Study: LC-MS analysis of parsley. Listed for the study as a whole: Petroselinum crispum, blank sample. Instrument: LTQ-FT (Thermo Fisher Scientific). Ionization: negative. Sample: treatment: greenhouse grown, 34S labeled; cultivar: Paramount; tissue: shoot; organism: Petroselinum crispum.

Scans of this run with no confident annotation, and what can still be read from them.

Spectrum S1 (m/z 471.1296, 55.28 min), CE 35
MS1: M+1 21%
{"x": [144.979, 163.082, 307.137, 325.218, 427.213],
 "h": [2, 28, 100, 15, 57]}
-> Ion formula C24H23O10-; adduct and structure open. This scan alone may not settle the call.

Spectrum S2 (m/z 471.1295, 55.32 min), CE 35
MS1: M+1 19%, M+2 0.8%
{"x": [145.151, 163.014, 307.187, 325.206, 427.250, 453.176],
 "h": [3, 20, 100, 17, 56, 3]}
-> Ion formula C24H23O10-; adduct and structure open. This scan alone may not settle the call. Some main peaks are unassigned, so the spectrum may be mixed.

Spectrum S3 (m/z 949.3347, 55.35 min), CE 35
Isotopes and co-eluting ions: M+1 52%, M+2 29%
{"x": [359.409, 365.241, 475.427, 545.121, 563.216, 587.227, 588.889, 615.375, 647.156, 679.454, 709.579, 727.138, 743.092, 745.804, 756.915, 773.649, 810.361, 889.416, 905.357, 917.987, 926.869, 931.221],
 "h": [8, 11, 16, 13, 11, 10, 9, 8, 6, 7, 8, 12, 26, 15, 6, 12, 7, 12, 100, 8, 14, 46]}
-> Ion formula probably C45H57O22-.

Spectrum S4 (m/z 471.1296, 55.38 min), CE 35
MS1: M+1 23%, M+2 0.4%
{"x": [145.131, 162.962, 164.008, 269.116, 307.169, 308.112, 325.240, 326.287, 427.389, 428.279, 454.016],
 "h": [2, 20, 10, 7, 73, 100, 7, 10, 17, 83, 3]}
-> Ion formula C24H23O10-; adduct and structure open. This scan alone may not settle the call.

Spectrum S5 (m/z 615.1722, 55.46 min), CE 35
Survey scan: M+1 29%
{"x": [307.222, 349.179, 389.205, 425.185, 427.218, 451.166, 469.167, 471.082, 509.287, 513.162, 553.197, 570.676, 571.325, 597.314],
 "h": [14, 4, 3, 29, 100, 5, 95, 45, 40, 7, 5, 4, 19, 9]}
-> Ion formula C30H31O14-; adduct and structure open. This scan alone may not settle the call. Some main peaks are unassigned, so the spectrum may be mixed.

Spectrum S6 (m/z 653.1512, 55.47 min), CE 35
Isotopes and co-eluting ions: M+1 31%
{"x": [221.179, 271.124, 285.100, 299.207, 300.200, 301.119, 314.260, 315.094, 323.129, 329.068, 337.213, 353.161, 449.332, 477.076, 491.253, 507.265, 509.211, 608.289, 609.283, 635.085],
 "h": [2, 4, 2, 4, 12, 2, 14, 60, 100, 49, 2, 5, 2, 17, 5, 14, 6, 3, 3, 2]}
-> Ion formula probably C32H29O15-.

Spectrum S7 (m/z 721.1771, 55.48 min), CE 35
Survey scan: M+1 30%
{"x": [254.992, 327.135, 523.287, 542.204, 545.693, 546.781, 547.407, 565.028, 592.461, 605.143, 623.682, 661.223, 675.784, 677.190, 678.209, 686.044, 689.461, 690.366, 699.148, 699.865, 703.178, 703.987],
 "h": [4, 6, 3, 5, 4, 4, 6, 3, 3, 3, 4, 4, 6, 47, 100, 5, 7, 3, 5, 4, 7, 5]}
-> Ion formula probably C36H33O16-. Some main peaks are unassigned, so the spectrum may be mixed.

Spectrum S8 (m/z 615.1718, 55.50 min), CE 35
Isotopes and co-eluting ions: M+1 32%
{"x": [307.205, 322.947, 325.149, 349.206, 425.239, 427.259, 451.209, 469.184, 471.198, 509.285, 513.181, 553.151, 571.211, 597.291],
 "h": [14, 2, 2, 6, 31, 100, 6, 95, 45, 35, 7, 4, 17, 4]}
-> Ion formula C30H31O14-; adduct and structure open. This scan alone may not settle the call. Some main peaks are unassigned, so the spectrum may be mixed.

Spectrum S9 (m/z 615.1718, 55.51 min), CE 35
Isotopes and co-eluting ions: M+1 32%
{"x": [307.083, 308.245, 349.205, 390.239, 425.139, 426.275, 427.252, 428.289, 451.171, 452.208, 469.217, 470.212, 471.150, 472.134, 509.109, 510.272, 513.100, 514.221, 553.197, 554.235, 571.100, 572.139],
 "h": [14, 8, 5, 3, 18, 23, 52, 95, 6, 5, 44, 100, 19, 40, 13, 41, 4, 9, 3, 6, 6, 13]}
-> Ion formula C30H31O14-; adduct and structure open. This scan alone may not settle the call. Some main peaks are unassigned, so the spectrum may be mixed.

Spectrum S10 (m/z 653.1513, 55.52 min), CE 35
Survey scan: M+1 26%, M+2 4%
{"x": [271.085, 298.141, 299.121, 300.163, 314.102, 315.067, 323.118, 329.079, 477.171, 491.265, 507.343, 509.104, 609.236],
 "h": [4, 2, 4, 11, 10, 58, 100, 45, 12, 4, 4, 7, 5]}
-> Ion formula C32H29O15-; adduct and structure open. This scan alone may not settle the call. Some main peaks are unassigned, so the spectrum may be mixed.

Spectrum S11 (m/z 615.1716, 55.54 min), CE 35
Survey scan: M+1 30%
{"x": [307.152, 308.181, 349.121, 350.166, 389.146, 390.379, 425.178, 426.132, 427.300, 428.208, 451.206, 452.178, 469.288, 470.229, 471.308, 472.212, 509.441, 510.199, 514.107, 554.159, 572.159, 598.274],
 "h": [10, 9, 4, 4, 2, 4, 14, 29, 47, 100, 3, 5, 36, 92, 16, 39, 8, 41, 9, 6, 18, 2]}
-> Ion formula C30H31O14-; adduct and structure open. This scan alone may not settle the call. Some main peaks are unassigned, so the spectrum may be mixed.

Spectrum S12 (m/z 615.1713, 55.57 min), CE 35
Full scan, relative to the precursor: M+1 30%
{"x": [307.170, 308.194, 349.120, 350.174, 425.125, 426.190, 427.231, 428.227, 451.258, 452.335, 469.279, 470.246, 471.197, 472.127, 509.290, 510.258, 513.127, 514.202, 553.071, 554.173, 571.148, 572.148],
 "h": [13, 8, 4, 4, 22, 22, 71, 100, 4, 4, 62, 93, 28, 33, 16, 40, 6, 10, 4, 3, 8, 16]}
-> Ion formula C30H31O14-; adduct and structure open. This scan alone may not settle the call. Some main peaks are unassigned, so the spectrum may be mixed.

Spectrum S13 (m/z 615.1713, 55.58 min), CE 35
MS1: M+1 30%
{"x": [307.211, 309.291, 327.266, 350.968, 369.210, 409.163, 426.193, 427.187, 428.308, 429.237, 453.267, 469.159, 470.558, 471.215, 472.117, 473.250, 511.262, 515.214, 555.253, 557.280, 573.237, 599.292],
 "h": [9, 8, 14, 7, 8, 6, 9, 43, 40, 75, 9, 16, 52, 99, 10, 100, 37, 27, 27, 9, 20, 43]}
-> Ion formula C30H31O14-; adduct and structure open. This scan alone may not settle the call. Some main peaks are unassigned, so the spectrum may be mixed.

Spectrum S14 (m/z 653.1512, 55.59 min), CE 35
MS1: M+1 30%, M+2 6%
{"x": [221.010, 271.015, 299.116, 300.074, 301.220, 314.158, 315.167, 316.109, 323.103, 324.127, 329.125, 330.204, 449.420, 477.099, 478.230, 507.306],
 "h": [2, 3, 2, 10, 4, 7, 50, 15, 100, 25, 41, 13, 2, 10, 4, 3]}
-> Ion formula C32H29O15-; adduct and structure open. This scan alone may not settle the call. Some main peaks are unassigned, so the spectrum may be mixed.

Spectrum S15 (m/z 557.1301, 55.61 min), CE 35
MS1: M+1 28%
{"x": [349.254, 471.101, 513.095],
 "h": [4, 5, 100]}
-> Formula candidates: C35H20F3N2S-, score 0.22. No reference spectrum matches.
